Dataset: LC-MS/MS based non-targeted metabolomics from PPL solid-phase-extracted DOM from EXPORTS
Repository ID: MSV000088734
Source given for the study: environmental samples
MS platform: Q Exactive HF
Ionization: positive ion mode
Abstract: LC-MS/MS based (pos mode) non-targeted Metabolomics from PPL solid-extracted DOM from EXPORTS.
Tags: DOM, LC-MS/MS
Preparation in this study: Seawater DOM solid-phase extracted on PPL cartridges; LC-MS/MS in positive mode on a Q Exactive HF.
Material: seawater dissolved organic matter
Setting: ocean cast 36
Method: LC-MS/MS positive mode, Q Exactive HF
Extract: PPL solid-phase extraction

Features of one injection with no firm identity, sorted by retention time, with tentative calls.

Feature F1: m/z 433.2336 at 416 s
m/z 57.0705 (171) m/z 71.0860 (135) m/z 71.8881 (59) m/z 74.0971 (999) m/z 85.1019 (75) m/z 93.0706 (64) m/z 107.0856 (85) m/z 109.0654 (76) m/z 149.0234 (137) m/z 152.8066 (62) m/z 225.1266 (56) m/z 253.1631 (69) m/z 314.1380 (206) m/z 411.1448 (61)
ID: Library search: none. Candidate ion formulas, none certain: C23H33N2O6+ (66% of fragment height). Assuming C23H33N2O6+: fragments: 149.0234 C8H5O3+, 109.0654 C7H9O+, 107.0856 C8H11+, 93.0706 C7H9+, 85.1019 C6H13+, 74.0971 C4H12N+, 71.0860 C5H11+, 57.0705 C4H9+.

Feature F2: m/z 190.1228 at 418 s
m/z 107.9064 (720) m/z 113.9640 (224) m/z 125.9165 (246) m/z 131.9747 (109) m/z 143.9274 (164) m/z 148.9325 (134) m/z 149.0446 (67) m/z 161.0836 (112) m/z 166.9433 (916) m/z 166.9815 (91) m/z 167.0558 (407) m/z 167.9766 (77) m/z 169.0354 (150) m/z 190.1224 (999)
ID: Tentative composition C12H16NO+. This ion alone may not settle the call. Some main peaks are unassigned, so the spectrum may be mixed.

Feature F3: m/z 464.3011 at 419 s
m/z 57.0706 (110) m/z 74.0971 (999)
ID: Tentative composition C26H42NO6+.
Peak formulas, by exact mass: 57.0706 = C4H9+; 74.0971 = C4H12N+

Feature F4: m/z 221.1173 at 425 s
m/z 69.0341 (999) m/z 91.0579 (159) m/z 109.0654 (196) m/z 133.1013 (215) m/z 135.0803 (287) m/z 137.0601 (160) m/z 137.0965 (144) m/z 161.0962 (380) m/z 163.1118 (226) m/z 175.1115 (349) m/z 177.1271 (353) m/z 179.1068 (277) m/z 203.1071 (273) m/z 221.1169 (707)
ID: Likely formula C13H16O3 ([M+H]+, ion C13H17O3+).
Peak formulas, by exact mass: 69.0341 = C4H5O+; 109.0654 = C7H9O+; 133.1013 = C10H13+ (C3H4O3 lost); 135.0803 = C9H11O+ (C4H6O2 lost); 137.0601 = C8H9O2+ (C5H8O lost); 137.0965 = C9H13O+ (C4H4O2 lost); 161.0962 = C11H13O+ (C2H4O2 lost); 163.1118 = C11H15O+ (C2H2O2 lost); 175.1115 = C12H15O+ (CH2O2 lost); 177.1271 = C12H17O+ (CO2 lost); 179.1068 = C11H15O2+ (C2H2O lost); 203.1071 = C13H15O2+ (H2O lost); 221.1169 = precursor

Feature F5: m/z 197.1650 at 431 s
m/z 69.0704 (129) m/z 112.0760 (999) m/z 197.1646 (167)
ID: Likely di(piperidin-1-yl)methanone, O=C(N1CCCCC1)N1CCCCC1 (C11H20N2O, [M+H]+).
Peak formulas, by exact mass: 69.0704 = C5H9+; 112.0760 = C6H10NO+ (C5H11N lost); 197.1646 = precursor
Candidates for C11H20N2O [M+H]+, with the chance of each: di(piperidin-1-yl)methanone, O=C(N1CCCCC1)N1CCCCC1: 71%; other: 29%

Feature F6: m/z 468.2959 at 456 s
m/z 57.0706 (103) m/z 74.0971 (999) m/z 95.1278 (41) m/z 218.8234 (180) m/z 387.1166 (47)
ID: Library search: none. Candidate ion formulas, none certain: C25H42NO7+ (34% of fragment height). By mass alone: 74.0971 C4H12N+.

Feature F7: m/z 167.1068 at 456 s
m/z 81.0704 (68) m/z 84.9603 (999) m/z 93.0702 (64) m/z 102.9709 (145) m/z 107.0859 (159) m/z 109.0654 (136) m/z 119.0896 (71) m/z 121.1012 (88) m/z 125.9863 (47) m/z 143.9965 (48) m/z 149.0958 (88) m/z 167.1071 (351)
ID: Likely formula C10H14O2 ([M+H]+, ion C10H15O2+). Some main peaks are unassigned, so the spectrum may be mixed.

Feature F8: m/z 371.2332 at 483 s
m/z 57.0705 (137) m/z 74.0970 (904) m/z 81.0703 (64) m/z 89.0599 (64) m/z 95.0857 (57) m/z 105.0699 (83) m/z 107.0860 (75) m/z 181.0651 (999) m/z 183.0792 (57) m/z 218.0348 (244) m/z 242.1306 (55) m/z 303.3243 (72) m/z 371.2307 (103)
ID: Tentative composition C22H31N2O3+.
Peak formulas, by exact mass: 57.0705 = C4H9+; 74.0970 = C4H12N+; 81.0703 = C6H9+; 95.0857 = C7H11+; 105.0699 = C8H9+; 107.0860 = C8H11+; 181.0651 = C13H9O+; 371.2307 = precursor
